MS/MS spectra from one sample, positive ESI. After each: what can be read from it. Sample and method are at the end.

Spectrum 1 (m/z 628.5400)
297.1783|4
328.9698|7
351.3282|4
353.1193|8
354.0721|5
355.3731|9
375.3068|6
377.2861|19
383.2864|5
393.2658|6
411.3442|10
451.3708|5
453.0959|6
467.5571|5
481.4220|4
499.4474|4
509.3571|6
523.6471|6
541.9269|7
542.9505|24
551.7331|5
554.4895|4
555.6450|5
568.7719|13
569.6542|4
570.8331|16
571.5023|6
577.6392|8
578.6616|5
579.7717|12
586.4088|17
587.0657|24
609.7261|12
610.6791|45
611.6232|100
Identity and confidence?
Reads as inorganic or metal-containing ion. This scan alone may not settle the call. (p = 0.78). tR 71.5 min.

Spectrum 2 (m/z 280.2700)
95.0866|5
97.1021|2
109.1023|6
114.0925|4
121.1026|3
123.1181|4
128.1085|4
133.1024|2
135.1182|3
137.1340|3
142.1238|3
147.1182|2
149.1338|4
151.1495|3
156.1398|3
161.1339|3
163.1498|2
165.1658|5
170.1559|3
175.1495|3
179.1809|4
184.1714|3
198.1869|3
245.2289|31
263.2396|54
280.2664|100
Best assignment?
No formula scored well. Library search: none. tR 72.7 min.

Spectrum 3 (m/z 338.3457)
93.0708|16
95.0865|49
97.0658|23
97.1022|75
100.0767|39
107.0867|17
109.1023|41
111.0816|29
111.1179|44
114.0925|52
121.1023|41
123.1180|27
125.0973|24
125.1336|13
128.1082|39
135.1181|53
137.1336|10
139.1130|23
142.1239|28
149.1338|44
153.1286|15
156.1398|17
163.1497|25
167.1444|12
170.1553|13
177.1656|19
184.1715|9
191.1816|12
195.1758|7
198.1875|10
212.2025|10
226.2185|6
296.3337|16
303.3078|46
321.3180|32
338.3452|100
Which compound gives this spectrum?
By mass alone: 137.1336 C10H17+, 135.1181 C10H15+, 128.1082 C7H14NO+, 125.1336 C9H17+, 125.0973 C8H13O+, 123.1180 C9H15+, 121.1023 C9H13+, 114.0925 C6H12NO+, 111.1179 C8H15+, 111.0816 C7H11O+, 109.1023 C8H13+, 107.0867 C8H11+, 100.0767 C5H10NO+, 97.1022 C7H13+, 97.0658 C6H9O+, 95.0865 C7H11+, 93.0708 C7H9+. No formula scored well. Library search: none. tR 73.5 min.

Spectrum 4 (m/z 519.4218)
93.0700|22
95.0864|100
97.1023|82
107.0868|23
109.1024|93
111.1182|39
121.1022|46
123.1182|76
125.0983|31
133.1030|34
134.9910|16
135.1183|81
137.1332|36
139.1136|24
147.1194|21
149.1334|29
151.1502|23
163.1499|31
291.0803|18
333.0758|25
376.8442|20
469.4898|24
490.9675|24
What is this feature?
Candidate ion formulas, none certain: C36H55O2+ 0.65. Under C36H55O2+: assigned ions: 163.1499 C12H19+, 151.1502 C11H19+, 149.1334 C11H17+, 139.1136 C9H15O+, 137.1332 C10H17+, 135.1183 C10H15+, 133.1030 C10H13+, 125.0983 C8H13O+, 123.1182 C9H15+, 121.1022 C9H13+, 111.1182 C8H15+, 109.1024 C8H13+, 107.0868 C8H11+, 97.1023 C7H13+, 95.0864 C7H11+, 93.0700 C7H9+. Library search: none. tR 72.1 min.

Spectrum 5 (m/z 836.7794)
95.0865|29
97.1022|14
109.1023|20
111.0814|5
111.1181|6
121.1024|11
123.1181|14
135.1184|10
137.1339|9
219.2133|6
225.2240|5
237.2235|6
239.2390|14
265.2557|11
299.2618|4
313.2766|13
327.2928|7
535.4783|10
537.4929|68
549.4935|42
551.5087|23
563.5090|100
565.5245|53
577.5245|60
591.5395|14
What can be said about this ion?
By mass alone: 137.1339 C10H17+, 135.1184 C10H15+, 123.1181 C9H15+, 121.1024 C9H13+, 111.1181 C8H15+, 111.0814 C7H11O+, 109.1023 C8H13+, 97.1022 C7H13+, 95.0865 C7H11+. No formula scored well. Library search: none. tR 74.5 min.

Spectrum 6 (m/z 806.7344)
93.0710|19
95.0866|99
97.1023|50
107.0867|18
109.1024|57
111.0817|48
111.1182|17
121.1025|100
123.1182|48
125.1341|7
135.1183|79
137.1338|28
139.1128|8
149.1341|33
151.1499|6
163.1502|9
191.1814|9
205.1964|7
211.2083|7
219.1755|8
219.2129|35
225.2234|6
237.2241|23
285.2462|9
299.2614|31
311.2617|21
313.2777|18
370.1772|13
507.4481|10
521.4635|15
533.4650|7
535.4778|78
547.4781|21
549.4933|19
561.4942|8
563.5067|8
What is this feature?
By mass alone: 163.1502 C12H19+, 151.1499 C11H19+, 149.1341 C11H17+, 139.1128 C9H15O+, 137.1338 C10H17+, 135.1183 C10H15+, 125.1341 C9H17+, 123.1182 C9H15+, 121.1025 C9H13+, 111.1182 C8H15+, 111.0817 C7H11O+, 109.1024 C8H13+, 107.0867 C8H11+, 97.1023 C7H13+, 95.0866 C7H11+, 93.0710 C7H9+. No formula scored well. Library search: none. tR 73.3 min.

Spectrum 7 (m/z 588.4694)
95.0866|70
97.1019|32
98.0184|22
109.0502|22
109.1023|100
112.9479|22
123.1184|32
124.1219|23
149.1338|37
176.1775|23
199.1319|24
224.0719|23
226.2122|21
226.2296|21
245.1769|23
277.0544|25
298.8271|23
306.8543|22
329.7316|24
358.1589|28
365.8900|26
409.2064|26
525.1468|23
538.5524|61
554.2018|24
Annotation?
By mass alone: 149.1338 C11H17+, 123.1184 C9H15+, 109.1023 C8H13+, 97.1019 C7H13+, 95.0866 C7H11+. No formula scored well. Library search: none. tR 71.5 min.

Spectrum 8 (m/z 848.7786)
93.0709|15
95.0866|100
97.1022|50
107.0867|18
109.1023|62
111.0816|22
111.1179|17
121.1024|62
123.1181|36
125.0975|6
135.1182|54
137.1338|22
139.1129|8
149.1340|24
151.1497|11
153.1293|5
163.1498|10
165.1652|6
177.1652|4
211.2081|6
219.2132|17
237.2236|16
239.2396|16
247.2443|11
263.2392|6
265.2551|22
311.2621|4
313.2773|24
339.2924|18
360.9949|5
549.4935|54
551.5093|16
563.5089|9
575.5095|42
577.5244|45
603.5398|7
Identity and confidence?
By mass alone: 165.1652 C12H21+, 163.1498 C12H19+, 151.1497 C11H19+, 149.1340 C11H17+, 139.1129 C9H15O+, 137.1338 C10H17+, 135.1182 C10H15+, 125.0975 C8H13O+, 123.1181 C9H15+, 121.1024 C9H13+, 111.1179 C8H15+, 111.0816 C7H11O+, 109.1023 C8H13+, 107.0867 C8H11+, 97.1022 C7H13+, 95.0866 C7H11+, 93.0709 C7H9+. No formula scored well. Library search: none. tR 74.3 min.

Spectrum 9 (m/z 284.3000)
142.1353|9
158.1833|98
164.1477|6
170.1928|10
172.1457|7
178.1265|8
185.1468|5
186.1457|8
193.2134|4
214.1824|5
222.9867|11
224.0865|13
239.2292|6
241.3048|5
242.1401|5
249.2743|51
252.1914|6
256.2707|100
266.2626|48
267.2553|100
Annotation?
Neutral losses: C2H4 to 256.2707. No formula scored well. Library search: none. tR 71.5 min.

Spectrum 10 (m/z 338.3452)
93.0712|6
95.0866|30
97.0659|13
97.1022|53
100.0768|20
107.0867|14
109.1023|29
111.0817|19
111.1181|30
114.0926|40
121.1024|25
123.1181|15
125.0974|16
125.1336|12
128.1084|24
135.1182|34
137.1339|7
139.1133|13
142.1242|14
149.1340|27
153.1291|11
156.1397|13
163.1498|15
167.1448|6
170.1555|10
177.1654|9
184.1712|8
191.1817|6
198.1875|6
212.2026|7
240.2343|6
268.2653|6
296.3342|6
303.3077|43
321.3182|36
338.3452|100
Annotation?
By mass alone: 170.1555 C10H20NO+, 167.1448 C11H19O+, 153.1291 C10H17O+, 142.1242 C8H16NO+, 139.1133 C9H15O+, 137.1339 C10H17+, 135.1182 C10H15+, 128.1084 C7H14NO+, 125.1336 C9H17+, 125.0974 C8H13O+, 123.1181 C9H15+, 121.1024 C9H13+, 114.0926 C6H12NO+, 111.1181 C8H15+, 111.0817 C7H11O+, 109.1023 C8H13+, 107.0867 C8H11+, 100.0768 C5H10NO+, 97.1022 C7H13+, 97.0659 C6H9O+, 95.0866 C7H11+, 93.0712 C7H9+. No formula scored well. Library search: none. tR 72.4 min.

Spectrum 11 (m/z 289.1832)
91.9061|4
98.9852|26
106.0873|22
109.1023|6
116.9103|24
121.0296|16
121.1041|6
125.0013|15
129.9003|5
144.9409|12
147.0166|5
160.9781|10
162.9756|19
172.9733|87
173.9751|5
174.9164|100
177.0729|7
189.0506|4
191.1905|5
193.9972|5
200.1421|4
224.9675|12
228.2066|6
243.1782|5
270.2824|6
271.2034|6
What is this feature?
By mass alone: 109.1023 C8H13+. No formula scored well. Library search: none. tR 72.6 min.

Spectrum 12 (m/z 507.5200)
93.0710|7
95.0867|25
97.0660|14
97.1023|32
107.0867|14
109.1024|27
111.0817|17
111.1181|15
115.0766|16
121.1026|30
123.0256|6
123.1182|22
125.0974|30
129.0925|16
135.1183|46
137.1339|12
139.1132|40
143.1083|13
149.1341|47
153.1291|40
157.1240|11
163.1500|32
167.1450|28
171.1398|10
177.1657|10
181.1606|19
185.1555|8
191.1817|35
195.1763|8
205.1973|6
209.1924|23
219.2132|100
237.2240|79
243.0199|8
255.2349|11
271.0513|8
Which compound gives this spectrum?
By mass alone: 171.1398 C10H19O2+, 167.1450 C11H19O+, 163.1500 C12H19+, 157.1240 C9H17O2+, 153.1291 C10H17O+, 149.1341 C11H17+, 143.1083 C8H15O2+, 139.1132 C9H15O+, 137.1339 C10H17+, 135.1183 C10H15+, 129.0925 C7H13O2+, 125.0974 C8H13O+, 123.1182 C9H15+, 121.1026 C9H13+, 115.0766 C6H11O2+, 111.1181 C8H15+, 111.0817 C7H11O+, 109.1024 C8H13+, 107.0867 C8H11+, 97.1023 C7H13+, 97.0660 C6H9O+, 95.0867 C7H11+, 93.0710 C7H9+. No formula scored well. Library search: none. tR 73.1 min.

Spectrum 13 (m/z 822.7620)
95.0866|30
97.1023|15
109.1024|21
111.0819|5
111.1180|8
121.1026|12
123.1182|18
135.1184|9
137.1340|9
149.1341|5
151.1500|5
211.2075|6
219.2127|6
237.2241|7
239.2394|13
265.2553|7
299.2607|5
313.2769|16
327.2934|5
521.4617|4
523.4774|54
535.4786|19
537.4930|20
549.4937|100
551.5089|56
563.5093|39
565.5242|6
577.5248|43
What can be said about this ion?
By mass alone: 137.1340 C10H17+, 135.1184 C10H15+, 123.1182 C9H15+, 121.1026 C9H13+, 111.1180 C8H15+, 111.0819 C7H11O+, 109.1024 C8H13+, 97.1023 C7H13+, 95.0866 C7H11+. No formula scored well. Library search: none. tR 74.1 min.

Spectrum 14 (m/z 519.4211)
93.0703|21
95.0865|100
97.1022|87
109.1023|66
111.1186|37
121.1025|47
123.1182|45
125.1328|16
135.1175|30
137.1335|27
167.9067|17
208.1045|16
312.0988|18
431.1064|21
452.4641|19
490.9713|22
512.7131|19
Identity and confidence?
Candidate ion formulas, none certain: C36H55O2+ 0.77. Under C36H55O2+: main product ions: 137.1335 C10H17+, 135.1175 C10H15+, 123.1182 C9H15+, 121.1025 C9H13+, 111.1186 C8H15+, 109.1023 C8H13+, 97.1022 C7H13+, 95.0865 C7H11+, 93.0703 C7H9+. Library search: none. tR 73.8 min.

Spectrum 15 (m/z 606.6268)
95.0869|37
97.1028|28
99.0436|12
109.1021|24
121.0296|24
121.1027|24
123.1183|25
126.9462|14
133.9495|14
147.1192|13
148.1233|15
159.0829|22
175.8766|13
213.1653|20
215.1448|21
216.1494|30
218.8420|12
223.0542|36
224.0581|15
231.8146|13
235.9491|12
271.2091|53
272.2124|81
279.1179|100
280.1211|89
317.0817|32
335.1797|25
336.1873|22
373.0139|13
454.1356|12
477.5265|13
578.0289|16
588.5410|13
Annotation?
By mass alone: 123.1183 C9H15+, 121.1027 C9H13+, 109.1021 C8H13+, 95.0869 C7H11+. No formula scored well. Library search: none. tR 74.7 min.

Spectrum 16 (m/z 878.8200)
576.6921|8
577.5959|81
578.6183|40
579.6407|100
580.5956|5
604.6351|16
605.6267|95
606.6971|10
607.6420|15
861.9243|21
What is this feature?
The ion is C55H108NO6+. This scan alone may not settle the call. tR 75.0 min.

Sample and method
Source: Mus musculus
Instrument: LTQ Orbitrap Velos
Preparation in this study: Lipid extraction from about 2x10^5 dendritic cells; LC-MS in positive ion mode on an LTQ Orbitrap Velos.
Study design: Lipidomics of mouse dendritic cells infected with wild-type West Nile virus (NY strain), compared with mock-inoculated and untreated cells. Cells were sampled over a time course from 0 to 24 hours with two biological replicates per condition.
Material: dendritic cells
Treatment: West Nile virus wild type (WNV-NY)
Time: 8 h
Method: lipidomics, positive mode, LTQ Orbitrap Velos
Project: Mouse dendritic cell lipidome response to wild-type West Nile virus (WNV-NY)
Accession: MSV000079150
